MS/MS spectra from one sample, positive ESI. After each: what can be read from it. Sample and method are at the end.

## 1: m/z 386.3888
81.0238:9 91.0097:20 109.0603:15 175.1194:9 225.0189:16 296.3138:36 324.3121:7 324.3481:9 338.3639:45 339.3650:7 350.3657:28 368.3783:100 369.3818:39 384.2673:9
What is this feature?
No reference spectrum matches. Formula: undetermined. Neutral losses: H2O to 368.3783. It comes off at 215 s.

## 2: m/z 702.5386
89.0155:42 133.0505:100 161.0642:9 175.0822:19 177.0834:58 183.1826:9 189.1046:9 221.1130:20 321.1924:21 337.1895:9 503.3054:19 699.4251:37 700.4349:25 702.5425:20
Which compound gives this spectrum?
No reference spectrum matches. Formula: undetermined. It comes off at 227 s.

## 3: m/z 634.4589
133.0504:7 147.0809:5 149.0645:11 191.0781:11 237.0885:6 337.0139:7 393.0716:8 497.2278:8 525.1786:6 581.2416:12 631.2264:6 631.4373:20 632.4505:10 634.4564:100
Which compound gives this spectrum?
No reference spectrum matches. Formula: undetermined. It comes off at 238 s.

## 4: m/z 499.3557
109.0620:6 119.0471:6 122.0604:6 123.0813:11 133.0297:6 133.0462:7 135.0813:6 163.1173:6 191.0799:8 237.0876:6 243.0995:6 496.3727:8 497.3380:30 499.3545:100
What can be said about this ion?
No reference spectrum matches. Formula: undetermined. Fragments with one fitting formula: 122.0604 C7H8NO+. It comes off at 245 s.

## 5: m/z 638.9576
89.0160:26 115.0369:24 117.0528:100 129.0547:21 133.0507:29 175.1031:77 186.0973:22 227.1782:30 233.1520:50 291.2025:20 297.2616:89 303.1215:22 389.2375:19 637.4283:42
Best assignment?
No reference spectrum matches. Formula: undetermined. Fragments with one fitting formula: 129.0547 C6H9O3+. It comes off at 248 s.

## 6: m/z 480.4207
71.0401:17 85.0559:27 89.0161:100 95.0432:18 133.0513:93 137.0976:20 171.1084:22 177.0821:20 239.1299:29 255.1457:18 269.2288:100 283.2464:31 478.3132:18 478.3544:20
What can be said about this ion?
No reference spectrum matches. Formula: undetermined. It comes off at 256 s.

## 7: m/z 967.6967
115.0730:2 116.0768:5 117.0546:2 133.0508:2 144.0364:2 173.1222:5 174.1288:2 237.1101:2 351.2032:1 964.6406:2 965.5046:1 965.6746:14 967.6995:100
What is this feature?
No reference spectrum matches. Formula: undetermined. Fragments with one fitting formula: 117.0546 C5H9O3+. It comes off at 258 s.

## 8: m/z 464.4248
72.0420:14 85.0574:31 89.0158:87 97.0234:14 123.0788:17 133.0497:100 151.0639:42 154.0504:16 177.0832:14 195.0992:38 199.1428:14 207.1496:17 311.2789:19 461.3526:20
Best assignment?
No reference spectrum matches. Formula: undetermined. Fragments with one fitting formula: 154.0504 C7H8NO3+. It comes off at 278 s.

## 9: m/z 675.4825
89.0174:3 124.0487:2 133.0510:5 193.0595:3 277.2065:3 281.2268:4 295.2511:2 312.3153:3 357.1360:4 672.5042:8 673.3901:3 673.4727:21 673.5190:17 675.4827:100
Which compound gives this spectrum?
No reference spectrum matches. Formula: undetermined. It comes off at 282 s.

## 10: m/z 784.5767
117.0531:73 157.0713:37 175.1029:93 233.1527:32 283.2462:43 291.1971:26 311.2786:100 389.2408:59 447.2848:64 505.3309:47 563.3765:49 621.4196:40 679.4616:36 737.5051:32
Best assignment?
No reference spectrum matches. Formula: undetermined. It comes off at 290 s.

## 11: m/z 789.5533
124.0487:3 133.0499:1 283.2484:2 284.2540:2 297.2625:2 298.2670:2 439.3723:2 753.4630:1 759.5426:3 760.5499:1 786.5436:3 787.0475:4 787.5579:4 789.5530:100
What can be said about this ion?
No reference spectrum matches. Formula: undetermined. Neutral losses: CH2O to 759.5426. It comes off at 293 s.

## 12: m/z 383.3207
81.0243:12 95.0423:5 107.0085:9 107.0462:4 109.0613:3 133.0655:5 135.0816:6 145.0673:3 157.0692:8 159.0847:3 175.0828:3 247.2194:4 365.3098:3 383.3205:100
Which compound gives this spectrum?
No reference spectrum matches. Formula: undetermined. Neutral losses: H2O to 365.3098. It comes off at 313 s.

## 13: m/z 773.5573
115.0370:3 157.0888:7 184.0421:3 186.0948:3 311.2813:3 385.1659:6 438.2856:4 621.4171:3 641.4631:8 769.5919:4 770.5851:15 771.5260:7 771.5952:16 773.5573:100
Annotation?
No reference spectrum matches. Formula: undetermined. It comes off at 329 s.

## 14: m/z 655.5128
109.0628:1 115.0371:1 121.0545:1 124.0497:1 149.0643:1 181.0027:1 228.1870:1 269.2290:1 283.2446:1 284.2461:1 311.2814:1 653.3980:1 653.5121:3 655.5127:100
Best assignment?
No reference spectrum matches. Formula: undetermined. It comes off at 330 s.

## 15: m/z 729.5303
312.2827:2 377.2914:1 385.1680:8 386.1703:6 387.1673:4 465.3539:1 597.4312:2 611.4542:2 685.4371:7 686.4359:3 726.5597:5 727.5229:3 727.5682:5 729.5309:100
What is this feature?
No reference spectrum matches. Formula: undetermined. It comes off at 332 s.

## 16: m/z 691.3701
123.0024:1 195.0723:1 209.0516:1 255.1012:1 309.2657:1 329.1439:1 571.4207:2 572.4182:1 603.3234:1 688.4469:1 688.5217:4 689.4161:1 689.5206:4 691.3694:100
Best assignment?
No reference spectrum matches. Formula: undetermined. It comes off at 359 s.

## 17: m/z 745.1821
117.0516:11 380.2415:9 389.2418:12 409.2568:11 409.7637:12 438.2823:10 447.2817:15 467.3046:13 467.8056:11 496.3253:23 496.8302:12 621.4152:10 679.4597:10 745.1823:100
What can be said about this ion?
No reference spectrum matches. Formula: undetermined. It comes off at 497 s.

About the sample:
Organism: Pseudo-nitzschia multistriata
Mass spectrometer: impact HD
Preparation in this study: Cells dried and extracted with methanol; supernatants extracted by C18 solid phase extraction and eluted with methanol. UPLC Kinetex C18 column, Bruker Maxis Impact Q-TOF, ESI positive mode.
Material: culture supernatant (exometabolome)
Extract: methanol; C18 solid phase extraction
Study: Pseudo-nitzschia multistriata
Keywords: Pseudo-nitzschia, Natural Products, Endometabolome, Exometabolome
Accession: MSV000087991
